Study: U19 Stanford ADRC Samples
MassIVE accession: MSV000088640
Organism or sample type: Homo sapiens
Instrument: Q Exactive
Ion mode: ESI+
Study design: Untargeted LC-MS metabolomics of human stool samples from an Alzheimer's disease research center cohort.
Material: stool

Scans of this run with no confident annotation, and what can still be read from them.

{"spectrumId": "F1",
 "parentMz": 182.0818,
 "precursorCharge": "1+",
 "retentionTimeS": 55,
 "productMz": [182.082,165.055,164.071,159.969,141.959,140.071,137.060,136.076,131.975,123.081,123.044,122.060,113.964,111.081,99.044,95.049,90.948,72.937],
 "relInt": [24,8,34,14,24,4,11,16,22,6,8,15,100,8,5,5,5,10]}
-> Tentative composition C9H12NO3+. Some main peaks are unassigned, so the spectrum may be mixed.

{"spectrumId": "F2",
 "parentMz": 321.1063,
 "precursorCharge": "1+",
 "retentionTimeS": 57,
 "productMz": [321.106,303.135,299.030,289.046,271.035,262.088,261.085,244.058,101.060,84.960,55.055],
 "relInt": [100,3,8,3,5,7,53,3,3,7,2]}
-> Neutral losses: C2H4O2 to 261.085. Small ions: 101.060 C5H9O2+. No formula scored well. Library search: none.

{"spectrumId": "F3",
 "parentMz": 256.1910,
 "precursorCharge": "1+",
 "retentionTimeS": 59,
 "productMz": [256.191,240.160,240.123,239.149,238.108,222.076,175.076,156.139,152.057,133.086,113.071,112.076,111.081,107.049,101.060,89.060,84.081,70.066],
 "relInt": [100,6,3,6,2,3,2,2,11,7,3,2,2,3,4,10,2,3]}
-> Tentative composition C14H26NO3+. (p = 0.60).
Peak assignments: 70.066: C4H8N+ (C10H18O3 lost) | 84.081: C5H10N+ (C9H16O3 lost) | 101.060: C5H9O2+ (C9H17NO lost) | 107.049: C7H7O+ (C7H19NO2 lost) | 111.081: C7H11O+ (C7H15NO2 lost) | 112.076: C6H10NO+ (C8H16O2 lost) | 156.139: C9H18NO+ (C5H8O2 lost) | 240.160: C13H22NO3+ (CH4 lost) | 256.191: C14H26NO3+ (precursor)

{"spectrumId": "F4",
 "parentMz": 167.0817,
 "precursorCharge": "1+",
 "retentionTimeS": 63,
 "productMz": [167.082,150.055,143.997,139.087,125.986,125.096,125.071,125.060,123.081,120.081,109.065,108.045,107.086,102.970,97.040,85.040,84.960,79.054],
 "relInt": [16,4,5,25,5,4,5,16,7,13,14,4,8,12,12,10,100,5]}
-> Tentative composition C8H11N2O2+. This scan alone may not settle the call. Some main peaks are unassigned, so the spectrum may be mixed.

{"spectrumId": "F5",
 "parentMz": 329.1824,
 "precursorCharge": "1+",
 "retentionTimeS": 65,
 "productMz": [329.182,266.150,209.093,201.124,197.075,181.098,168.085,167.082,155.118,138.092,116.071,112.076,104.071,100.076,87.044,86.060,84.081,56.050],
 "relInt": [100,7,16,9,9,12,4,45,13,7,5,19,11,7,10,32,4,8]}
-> C14H25N4O5+; most likely C14H24N4O5 as [M+H]+. No structure assigned. (p = 0.78).
Peak assignments: 56.050: C3H6N+ | 84.081: C5H10N+ | 86.060: C4H8NO+ | 87.044: C4H7O2+ | 100.076: C5H10NO+ | 104.071: C4H10NO2+ | 112.076: C6H10NO+ | 116.071: C5H10NO2+ | 138.092: C8H12NO+ (C6H13N3O4 lost) | 155.118: C8H15N2O+ (C6H10N2O4 lost) | 167.082: C8H11N2O2+ (C6H14N2O3 lost) | 181.098: C9H13N2O2+ (C5H12N2O3 lost) | 201.124: C9H17N2O3+ (C5H8N2O2 lost) | 209.093: C10H13N2O3+ (C4H12N2O2 lost) | 266.150: C13H20N3O3+ (CH5NO2 lost) | 329.182: C14H25N4O5+ (precursor)

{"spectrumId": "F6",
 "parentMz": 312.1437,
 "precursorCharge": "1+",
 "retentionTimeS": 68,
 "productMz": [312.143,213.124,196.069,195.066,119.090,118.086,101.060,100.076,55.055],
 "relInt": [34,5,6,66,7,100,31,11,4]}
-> Tentative composition C15H22NO6+. (p = 0.66).
Peak assignments: 55.055: C4H7+ | 100.076: C5H10NO+ | 101.060: C5H9O2+ | 118.086: C5H12NO2+ (C10H10O4 lost) | 195.066: C10H11O4+ (C5H11NO2 lost) | 312.143: C15H22NO6+ (precursor)

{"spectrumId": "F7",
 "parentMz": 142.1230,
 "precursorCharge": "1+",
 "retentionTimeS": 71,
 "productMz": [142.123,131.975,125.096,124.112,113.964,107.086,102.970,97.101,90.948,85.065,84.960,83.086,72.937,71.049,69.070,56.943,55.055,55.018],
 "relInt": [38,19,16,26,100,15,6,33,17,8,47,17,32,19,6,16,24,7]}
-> Ion formula C8H16NO+; adduct and structure open. Some main peaks are unassigned, so the spectrum may be mixed.

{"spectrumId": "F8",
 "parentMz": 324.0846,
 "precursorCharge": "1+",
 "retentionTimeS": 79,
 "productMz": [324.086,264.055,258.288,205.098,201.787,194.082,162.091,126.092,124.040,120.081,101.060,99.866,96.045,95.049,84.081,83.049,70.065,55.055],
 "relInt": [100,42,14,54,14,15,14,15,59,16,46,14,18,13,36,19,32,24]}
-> C13H19KNO6+; most likely C13H19NO6 as [M+K]+. No structure assigned. This ion alone may not settle the call. (p = 0.85).
Peak assignments: 55.055: C4H7+ | 70.065: C4H8N+ | 83.049: C5H7O+ | 84.081: C5H10N+ | 95.049: C6H7O+ | 96.045: C5H6NO+ | 101.060: C5H9O2+ | 120.081: C8H10N+ | 124.040: C6H6NO2+ | 126.092: C7H12NO+ (C6H7KO5 lost) | 162.091: C10H12NO+ (C3H7KO5 lost) | 194.082: C10H12NO3+ (C3H7KO3 lost) | 324.086: C13H19KNO6+ (precursor)

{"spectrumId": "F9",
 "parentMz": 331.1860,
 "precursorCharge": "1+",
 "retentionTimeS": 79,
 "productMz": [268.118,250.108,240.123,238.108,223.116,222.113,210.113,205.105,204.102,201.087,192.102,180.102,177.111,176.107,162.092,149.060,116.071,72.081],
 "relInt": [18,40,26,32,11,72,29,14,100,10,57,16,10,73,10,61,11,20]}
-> Neutral losses: C3H9NO2 to 240.123. Small ions: 116.071 C5H10NO2+, 72.081 C4H10N+. Candidate ion formulas, none certain: C15H27N2O6+ (score 0.10, explains 80%). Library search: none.

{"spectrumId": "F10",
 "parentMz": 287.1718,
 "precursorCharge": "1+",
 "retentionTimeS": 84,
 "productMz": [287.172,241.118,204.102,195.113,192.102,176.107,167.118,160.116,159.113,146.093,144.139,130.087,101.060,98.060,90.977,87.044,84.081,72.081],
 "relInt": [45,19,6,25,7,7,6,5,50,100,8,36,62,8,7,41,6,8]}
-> Small ions: 159.113 C7H15N2O2+, 146.093 C5H12N3O2+, 144.139 C8H18NO+, 130.087 C6H12NO2+, 101.060 C5H9O2+, 98.060 C5H8NO+, 87.044 C4H7O2+, 84.081 C5H10N+, 72.081 C4H10N+. Candidate ion formulas, none certain: C12H23N4O4+ (score 0.49, explains 94%). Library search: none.

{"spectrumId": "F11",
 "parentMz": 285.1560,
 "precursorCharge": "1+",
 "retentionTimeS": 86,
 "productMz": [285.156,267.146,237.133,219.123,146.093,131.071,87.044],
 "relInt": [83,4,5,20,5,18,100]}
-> Tentative composition C12H21N4O4+. (p = 0.68).
Peak assignments: 87.044: C4H7O2+ (C8H14N4O2 lost) | 131.071: C6H11O3+ (C6H10N4O lost) | 146.093: C5H12N3O2+ (C7H9NO2 lost) | 267.146: C12H19N4O3+ (H2O lost) | 285.156: C12H21N4O4+ (precursor)

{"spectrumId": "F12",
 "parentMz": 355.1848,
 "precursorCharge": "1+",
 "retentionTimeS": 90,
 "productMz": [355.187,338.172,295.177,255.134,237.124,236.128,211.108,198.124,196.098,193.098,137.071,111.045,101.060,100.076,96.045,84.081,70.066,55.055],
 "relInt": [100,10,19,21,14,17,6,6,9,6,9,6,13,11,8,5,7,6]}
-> Small ions: 137.071 C7H9N2O+, 111.045 C6H7O2+, 101.060 C5H9O2+, 100.076 C5H10NO+, 96.045 C5H6NO+, 84.081 C5H10N+, 70.066 C4H8N+, 55.055 C4H7+. Commonly read as 84.081 (lysine or pipecolate immonium), 70.066 (proline immonium), though other structures fit. No formula scored well. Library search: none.

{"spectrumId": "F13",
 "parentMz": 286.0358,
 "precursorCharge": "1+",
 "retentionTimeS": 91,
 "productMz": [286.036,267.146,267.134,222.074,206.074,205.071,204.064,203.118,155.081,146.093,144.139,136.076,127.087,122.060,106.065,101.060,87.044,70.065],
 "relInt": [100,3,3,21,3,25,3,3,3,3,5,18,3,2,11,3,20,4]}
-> Tentative composition C9H13NNaO6S+. (p = 0.60).
Peak assignments: 70.065: C4H8N+ | 87.044: C4H7O2+ (C5H6NNaO4S lost) | 101.060: C5H9O2+ (C4H4NNaO4S lost) | 106.065: C7H8N+ (C2H5NaO6S lost) | 122.060: C7H8NO+ (C2H5NaO5S lost) | 136.076: C8H10NO+ (CH3NaO5S lost) | 204.064: C9H11NNaO3+ (H2O3S lost) | 205.071: C8H13O6+ (CNNaS lost) | 222.074: C9H13NNaO4+ (O2S lost) | 286.036: C9H13NNaO6S+ (precursor)
Ranked candidates for C9H13NO6S [M+Na]+: epinephrine sulfate, CNCC(O)c1ccc(OS(=O)(=O)O)c(O)c1: 0.14 | other: 0.86

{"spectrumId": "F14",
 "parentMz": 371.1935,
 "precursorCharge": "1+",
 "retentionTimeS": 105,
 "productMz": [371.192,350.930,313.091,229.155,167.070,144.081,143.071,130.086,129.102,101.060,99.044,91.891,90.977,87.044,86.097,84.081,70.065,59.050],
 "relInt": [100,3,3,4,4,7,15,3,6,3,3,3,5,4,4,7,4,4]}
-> Tentative composition C16H27N4O6+. This scan alone may not settle the call. (p = 0.66).
Peak assignments: 59.050: C3H7O+ | 70.065: C4H8N+ | 84.081: C5H10N+ | 86.097: C5H12N+ | 87.044: C4H7O2+ | 99.044: C5H7O2+ | 101.060: C5H9O2+ | 129.102: C6H13N2O+ | 130.086: C6H12NO2+ | 143.071: C7H11O3+ | 144.081: C10H10N+ | 167.070: C9H11O3+ | 229.155: C11H21N2O3+ (C5H6N2O3 lost) | 371.192: C16H27N4O6+ (precursor)

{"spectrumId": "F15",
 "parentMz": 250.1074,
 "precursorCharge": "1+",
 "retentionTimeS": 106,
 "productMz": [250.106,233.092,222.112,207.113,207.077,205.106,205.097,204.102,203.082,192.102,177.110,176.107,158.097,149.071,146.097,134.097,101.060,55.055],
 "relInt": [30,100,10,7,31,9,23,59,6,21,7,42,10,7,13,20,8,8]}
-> Ion formula C13H16NO4+; adduct and structure open. This scan alone may not settle the call. (p = 0.98).
Peak assignments: 55.055: C4H7+ (C9H9NO4 lost) | 101.060: C5H9O2+ (C8H7NO2 lost) | 134.097: C9H12N+ (C4H4O4 lost) | 146.097: C10H12N+ (C3H4O4 lost) | 158.097: C11H12N+ (C2H4O4 lost) | 176.107: C11H14NO+ (C2H2O3 lost) | 192.102: C11H14NO2+ (C2H2O2 lost) | 204.102: C12H14NO2+ (CH2O2 lost) | 222.112: C12H16NO3+ (CO lost) | 250.106: C13H16NO4+ (precursor)

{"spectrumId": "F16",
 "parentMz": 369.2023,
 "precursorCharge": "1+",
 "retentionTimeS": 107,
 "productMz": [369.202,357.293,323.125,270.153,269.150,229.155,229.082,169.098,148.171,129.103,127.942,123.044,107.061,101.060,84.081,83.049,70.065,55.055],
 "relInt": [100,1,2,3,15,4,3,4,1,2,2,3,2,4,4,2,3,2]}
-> Tentative composition C18H29N2O6+. This ion alone may not settle the call. (p = 0.61).
Peak assignments: 55.055: C4H7+ | 70.065: C4H8N+ | 83.049: C5H7O+ | 84.081: C5H10N+ | 101.060: C5H9O2+ | 107.061: C6H7N2+ | 123.044: C7H7O2+ | 129.103: C6H13N2O+ | 169.098: C8H13N2O2+ | 229.082: C9H13N2O5+ (C9H16O lost) | 229.155: C11H21N2O3+ (C7H8O3 lost) | 269.150: C13H21N2O4+ (C5H8O2 lost) | 369.202: C18H29N2O6+ (precursor)

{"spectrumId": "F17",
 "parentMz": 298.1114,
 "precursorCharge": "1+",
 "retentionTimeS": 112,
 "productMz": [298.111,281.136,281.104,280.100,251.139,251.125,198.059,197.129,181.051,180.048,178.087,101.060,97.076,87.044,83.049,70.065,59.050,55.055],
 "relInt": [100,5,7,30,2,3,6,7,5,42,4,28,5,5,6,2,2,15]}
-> Tentative composition C14H20NO4S+. (p = 0.76).
Peak assignments: 55.055: C4H7+ | 59.050: C3H7O+ | 70.065: C4H8N+ | 83.049: C5H7O+ | 87.044: C4H7O2+ | 101.060: C5H9O2+ (C9H11NO2S lost) | 178.087: C10H12NO2+ (C4H8O2S lost) | 180.048: C9H10NOS+ (C5H10O3 lost) | 198.059: C9H12NO2S+ (C5H8O2 lost) | 280.100: C14H18NO3S+ (H2O lost) | 298.111: C14H20NO4S+ (precursor)

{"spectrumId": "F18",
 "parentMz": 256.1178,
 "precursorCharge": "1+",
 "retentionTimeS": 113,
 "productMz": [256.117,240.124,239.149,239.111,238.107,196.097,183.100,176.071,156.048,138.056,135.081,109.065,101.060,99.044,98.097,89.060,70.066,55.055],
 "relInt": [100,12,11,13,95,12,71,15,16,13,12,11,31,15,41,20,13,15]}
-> Tentative composition C12H18NO5+. (p = 0.68).
Peak assignments: 55.055: C4H7+ | 70.066: C4H8N+ (C8H10O5 lost) | 89.060: C4H9O2+ (C8H9NO3 lost) | 98.097: C6H12N+ (C6H6O5 lost) | 99.044: C5H7O2+ (C7H11NO3 lost) | 101.060: C5H9O2+ (C7H9NO3 lost) | 109.065: C7H9O+ (C5H9NO4 lost) | 135.081: C9H11O+ (C3H7NO4 lost) | 138.056: C7H8NO2+ (C5H10O3 lost) | 176.071: C10H10NO2+ (C2H8O3 lost) | 196.097: C10H14NO3+ (C2H4O2 lost) | 238.107: C12H16NO4+ (H2O lost) | 256.117: C12H18NO5+ (precursor)
Ranked candidates for C12H17NO5 [M+H]+: Rubrobramide, CC(C)CC12NC(=O)C3(O)C(=O)CC(C)(OC13)O2: 0.29 | CCC(C)C12NC(=O)C3(O)C(=O)CC(C)(OC31)O2: 0.04 | CC12C(=O)N(CCO)C(=O)C1(CO)C1CCC2O1: 0.03 | other: 0.64

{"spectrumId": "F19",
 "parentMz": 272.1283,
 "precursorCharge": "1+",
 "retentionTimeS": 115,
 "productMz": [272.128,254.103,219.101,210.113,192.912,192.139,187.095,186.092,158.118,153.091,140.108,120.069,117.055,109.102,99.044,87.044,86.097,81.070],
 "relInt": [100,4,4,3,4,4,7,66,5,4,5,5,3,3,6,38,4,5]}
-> C16H18NO3+; most likely C16H17NO3 as [M+H]+. No structure assigned. This scan alone may not settle the call. (p = 0.74).
Peak assignments: 81.070: C6H9+ (C10H9NO3 lost) | 86.097: C5H12N+ (C11H6O3 lost) | 87.044: C4H7O2+ (C12H11NO lost) | 99.044: C5H7O2+ (C11H11NO lost) | 109.102: C8H13+ (C8H5NO3 lost) | 117.055: C5H9O3+ (C11H9N lost) | 140.108: C8H14NO+ (C8H4O2 lost) | 153.091: C9H13O2+ (C7H5NO lost) | 186.092: C12H12NO+ (C4H6O2 lost) | 219.101: C13H15O3+ (C3H3N lost) | 272.128: C16H18NO3+ (precursor)

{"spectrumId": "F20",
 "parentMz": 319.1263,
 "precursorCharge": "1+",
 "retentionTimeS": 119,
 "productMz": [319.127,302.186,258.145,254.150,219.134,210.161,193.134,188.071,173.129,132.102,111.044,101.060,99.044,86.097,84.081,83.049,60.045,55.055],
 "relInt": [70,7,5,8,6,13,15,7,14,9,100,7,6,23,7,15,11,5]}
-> Tentative composition C14H20N2NaO5+. This ion alone may not settle the call. (p = 0.83).
Peak assignments: 55.055: C4H7+ | 60.045: C2H6NO+ | 83.049: C5H7O+ | 84.081: C5H10N+ | 86.097: C5H12N+ | 99.044: C5H7O2+ | 101.060: C5H9O2+ | 111.044: C6H7O2+ | 132.102: C6H14NO2+ (C8H6NNaO3 lost) | 173.129: C8H17N2O2+ (C6H3NaO3 lost) | 188.071: C11H10NO2+ (C3H10NNaO3 lost) | 193.134: C11H17N2O+ (C3H3NaO4 lost) | 319.127: C14H20N2NaO5+ (precursor)

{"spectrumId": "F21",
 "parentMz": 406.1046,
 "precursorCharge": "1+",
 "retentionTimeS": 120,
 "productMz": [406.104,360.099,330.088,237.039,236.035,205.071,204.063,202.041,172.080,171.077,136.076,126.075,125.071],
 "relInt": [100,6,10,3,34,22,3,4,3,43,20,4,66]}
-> Candidate ion formulas, none certain: C16H19F3N3O4S+ (score 0.73, explains 96%); C21H16N3O6+ (score 0.24, explains 91%). If right, neutral C16H18F3N3O4S, [M+H]+. Under C16H19F3N3O4S+: fragments: 360.099 C15H17F3N3O2S+, 330.088 C14H15F3N3OS+, 136.076 C8H10NO+, 125.071 C6H9N2O+. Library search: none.

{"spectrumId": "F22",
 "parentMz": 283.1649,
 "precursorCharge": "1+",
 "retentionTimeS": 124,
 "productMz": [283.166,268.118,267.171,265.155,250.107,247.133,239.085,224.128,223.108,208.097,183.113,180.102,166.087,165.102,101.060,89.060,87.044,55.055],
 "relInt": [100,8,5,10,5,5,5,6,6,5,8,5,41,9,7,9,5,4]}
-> Tentative composition C14H23N2O4+. This ion alone may not settle the call. (p = 0.78).
Peak assignments: 55.055: C4H7+ | 87.044: C4H7O2+ (C10H16N2O2 lost) | 101.060: C5H9O2+ (C9H14N2O2 lost) | 165.102: C9H13N2O+ (C5H10O3 lost) | 166.087: C9H12NO2+ (C5H11NO2 lost) | 180.102: C10H14NO2+ (C4H9NO2 lost) | 183.113: C9H15N2O2+ (C5H8O2 lost) | 208.097: C11H14NO3+ (C3H9NO lost) | 223.108: C11H15N2O3+ (C3H8O lost) | 224.128: C12H18NO3+ (C2H5NO lost) | 265.155: C14H21N2O3+ (H2O lost) | 283.166: C14H23N2O4+ (precursor)

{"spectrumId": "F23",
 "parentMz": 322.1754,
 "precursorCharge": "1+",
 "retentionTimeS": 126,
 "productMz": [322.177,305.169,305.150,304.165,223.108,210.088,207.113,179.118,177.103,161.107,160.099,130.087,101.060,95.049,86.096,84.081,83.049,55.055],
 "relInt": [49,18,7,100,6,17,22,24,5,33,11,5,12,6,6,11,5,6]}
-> Neutral losses: H2O to 304.165. Candidate ion formulas, none certain: C16H24N3O4+ (score 0.89, explains 91%). If right, neutral C16H23N3O4, [M+H]+. Under C16H24N3O4+: fragment formulas: 305.150 C16H21N2O4+, 304.165 C16H22N3O3+, 223.108 C11H15N2O3+, 210.088 C9H12N3O3+, 207.113 C11H15N2O2+, 179.118 C10H15N2O+, 177.103 C10H13N2O+, 161.107 C10H13N2+, 130.087 C6H12NO2+, 101.060 C5H9O2+, 95.049 C6H7O+, 86.096 C5H12N+, 84.081 C5H10N+, 83.049 C5H7O+, 55.055 C4H7+. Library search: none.

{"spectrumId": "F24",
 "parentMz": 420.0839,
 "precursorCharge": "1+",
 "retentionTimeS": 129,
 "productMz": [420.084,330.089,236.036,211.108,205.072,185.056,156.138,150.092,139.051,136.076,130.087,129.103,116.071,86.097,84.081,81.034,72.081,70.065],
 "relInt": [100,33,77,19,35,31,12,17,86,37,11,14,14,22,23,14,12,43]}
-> Small ions: 156.138 C9H18NO+, 150.092 C9H12NO+, 139.051 C6H7N2O2+, 136.076 C8H10NO+, 130.087 C6H12NO2+, 129.103 C6H13N2O+, 116.071 C5H10NO2+, 86.097 C5H12N+, 84.081 C5H10N+, 81.034 C5H5O+, 72.081 C4H10N+, 70.065 C4H8N+. Commonly read as 136.076 (tyrosine immonium), 86.097 (leucine or isoleucine immonium), 84.081 (lysine or pipecolate immonium), though other structures fit. Candidate ion formulas, none certain: C13H20N5O7P2+ (score 0.24, explains 97%). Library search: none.

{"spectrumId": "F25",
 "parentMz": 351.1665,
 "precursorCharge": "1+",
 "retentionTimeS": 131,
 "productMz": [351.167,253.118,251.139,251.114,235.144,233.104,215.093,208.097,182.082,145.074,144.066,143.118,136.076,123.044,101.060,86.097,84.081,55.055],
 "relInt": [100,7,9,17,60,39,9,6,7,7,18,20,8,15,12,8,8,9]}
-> C16H23N4O5+; most likely C16H22N4O5 as [M+H]+. No structure assigned. (p = 0.84).
Peak assignments: 55.055: C4H7+ | 84.081: C5H10N+ | 86.097: C5H12N+ | 101.060: C5H9O2+ | 123.044: C7H7O2+ | 136.076: C8H10NO+ | 143.118: C7H15N2O+ | 144.066: C6H10NO3+ | 182.082: C9H12NO3+ (C7H11N3O2 lost) | 208.097: C11H14NO3+ (C5H9N3O2 lost) | 233.104: C11H13N4O2+ (C5H10O3 lost) | 235.144: C13H19N2O2+ (C3H4N2O3 lost) | 251.114: C11H15N4O3+ (C5H8O2 lost) | 251.139: C13H19N2O3+ (C3H4N2O2 lost) | 253.118: C12H17N2O4+ (C4H6N2O lost) | 351.167: C16H23N4O5+ (precursor)
